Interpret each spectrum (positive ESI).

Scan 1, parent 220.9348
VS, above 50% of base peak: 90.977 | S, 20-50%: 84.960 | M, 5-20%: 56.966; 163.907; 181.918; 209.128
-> Likely inorganic or metal-containing ion. Estimated probability 0.80. Eluted at 86 s.

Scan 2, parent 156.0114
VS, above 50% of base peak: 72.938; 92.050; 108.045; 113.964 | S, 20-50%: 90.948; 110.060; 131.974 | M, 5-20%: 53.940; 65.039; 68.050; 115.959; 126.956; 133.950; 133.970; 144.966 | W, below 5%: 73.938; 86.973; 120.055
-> Ion C6H6NO2S+, likely [M+H]+ of C6H5NO2S; structure open. Estimated probability 0.84. Eluted at 146 s.
Peaks: 65.039 = C5H5+ (loss of CHNO2S) | 68.050 = C4H6N+ (loss of C2O2S) | 92.050 = C6H6N+ (loss of O2S) | 108.045 = C6H6NO+ (loss of OS) | 113.964 = C3NO2S+ (loss of C3H6)

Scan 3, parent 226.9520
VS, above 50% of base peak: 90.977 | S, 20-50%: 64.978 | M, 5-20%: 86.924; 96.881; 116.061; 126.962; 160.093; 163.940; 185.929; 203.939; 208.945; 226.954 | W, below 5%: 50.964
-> Likely inorganic or metal-containing ion. Estimated probability 0.65. Eluted at 183 s.

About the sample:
Species: Pseudomonas psychrophila
MS platform: Q Exactive
Preparation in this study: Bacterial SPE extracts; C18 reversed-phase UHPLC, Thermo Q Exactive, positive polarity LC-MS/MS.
This injection: material: standard mix; method: C18 RP, positive, Q Exactive; run type: standard
Dataset: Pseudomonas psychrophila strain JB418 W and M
